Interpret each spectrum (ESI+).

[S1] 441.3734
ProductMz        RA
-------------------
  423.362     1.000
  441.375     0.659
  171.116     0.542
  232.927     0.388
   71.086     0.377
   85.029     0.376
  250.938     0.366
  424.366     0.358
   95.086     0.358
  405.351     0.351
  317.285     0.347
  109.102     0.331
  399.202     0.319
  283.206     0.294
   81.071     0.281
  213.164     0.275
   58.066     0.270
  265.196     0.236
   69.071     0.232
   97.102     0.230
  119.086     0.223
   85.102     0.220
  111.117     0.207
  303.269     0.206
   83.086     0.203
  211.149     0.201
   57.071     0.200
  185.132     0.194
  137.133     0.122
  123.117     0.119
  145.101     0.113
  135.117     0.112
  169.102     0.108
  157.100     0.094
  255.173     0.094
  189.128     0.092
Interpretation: Fragments with one fitting formula: 169.102 C13H13+, 137.133 C10H17+, 135.117 C10H15+, 123.117 C9H15+, 119.086 C9H11+, 111.117 C8H15+, 109.102 C8H13+, 97.102 C7H13+, 95.086 C7H11+, 85.102 C6H13+, 85.029 C4H5O2+, 83.086 C6H11+, 81.071 C6H9+, 71.086 C5H11+. tR 1417 s.

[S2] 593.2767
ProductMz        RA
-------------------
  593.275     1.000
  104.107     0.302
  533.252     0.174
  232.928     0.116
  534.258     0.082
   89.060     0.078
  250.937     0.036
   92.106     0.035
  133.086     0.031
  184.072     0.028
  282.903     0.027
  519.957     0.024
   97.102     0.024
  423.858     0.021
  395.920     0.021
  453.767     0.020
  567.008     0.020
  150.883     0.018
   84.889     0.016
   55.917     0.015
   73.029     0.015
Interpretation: Fragments with one fitting formula: 133.086 C6H13O3+, 104.107 C5H14NO+, 97.102 C7H13+, 89.060 C4H9O2+. Possible markers: 104.107 (choline), 89.060 (polyethylene glycol unit). tR 1418 s.

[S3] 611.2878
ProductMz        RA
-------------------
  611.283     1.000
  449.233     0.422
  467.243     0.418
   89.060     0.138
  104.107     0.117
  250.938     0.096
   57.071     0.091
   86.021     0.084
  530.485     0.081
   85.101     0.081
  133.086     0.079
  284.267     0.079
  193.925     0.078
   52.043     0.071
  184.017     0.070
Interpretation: Fragments with one fitting formula: 133.086 C6H13O3+, 104.107 C5H14NO+, 89.060 C4H9O2+, 85.101 C6H13+, 57.071 C4H9+. Possible markers: 133.086 (polyethylene glycol unit), 104.107 (choline), 89.060 (polyethylene glycol unit). tR 1419 s.

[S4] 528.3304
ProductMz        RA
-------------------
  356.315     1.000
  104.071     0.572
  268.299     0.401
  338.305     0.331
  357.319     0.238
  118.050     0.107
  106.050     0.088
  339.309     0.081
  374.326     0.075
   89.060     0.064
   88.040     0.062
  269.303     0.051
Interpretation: Fragments with one fitting formula: 118.050 C4H8NO3+, 106.050 C3H8NO3+, 104.071 C4H10NO2+, 89.060 C4H9O2+, 88.040 C3H6NO2+. tR 1429 s.

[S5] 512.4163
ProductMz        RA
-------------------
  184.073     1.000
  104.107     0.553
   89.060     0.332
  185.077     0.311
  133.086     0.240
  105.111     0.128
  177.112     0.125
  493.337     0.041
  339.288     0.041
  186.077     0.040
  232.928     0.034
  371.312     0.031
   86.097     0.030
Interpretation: Fragments with one fitting formula: 104.107 C5H14NO+, 89.060 C4H9O2+. Possible markers: 104.107 (choline), 89.060 (polyethylene glycol unit). tR 1432 s.

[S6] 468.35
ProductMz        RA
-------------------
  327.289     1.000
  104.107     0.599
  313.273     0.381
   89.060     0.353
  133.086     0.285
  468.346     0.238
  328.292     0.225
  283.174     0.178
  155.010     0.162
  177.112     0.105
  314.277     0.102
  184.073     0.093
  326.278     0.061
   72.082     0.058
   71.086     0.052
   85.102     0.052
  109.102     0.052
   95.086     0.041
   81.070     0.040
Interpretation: Fragments with one fitting formula: 133.086 C6H13O3+, 109.102 C8H13+, 104.107 C5H14NO+, 89.060 C4H9O2+, 85.102 C6H13+. Possible markers: 133.086 (polyethylene glycol unit), 104.107 (choline), 89.060 (polyethylene glycol unit). tR 1436 s.

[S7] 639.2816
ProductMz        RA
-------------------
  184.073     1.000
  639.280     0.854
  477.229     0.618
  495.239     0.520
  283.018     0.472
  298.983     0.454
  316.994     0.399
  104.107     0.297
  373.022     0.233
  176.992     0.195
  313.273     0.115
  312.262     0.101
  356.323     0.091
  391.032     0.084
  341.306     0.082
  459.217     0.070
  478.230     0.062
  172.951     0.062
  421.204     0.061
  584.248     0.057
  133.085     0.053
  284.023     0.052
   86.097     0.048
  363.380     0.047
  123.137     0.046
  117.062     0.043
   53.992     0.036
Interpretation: Fragments with one fitting formula: 104.107 C5H14NO+. Possible markers: 104.107 (choline). tR 1439 s.

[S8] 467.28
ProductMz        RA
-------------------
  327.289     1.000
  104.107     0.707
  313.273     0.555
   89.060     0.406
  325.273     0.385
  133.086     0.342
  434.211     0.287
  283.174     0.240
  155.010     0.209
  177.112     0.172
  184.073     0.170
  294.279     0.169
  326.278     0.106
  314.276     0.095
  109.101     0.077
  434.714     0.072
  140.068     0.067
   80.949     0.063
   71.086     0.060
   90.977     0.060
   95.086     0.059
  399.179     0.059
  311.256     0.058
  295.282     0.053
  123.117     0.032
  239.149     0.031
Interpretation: Fragments with one fitting formula: 133.086 C6H13O3+, 109.101 C8H13+, 104.107 C5H14NO+, 95.086 C7H11+, 89.060 C4H9O2+, 71.086 C5H11+. Possible markers: 133.086 (polyethylene glycol unit), 104.107 (choline), 89.060 (polyethylene glycol unit). tR 1440 s.

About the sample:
Sample origin: Theonella swinhoei
Acquired on: Q Exactive
Preparation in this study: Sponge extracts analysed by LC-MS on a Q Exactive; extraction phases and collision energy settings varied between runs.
Material: sponge tissue
Study: Theonella swinhoei (white chemotype)
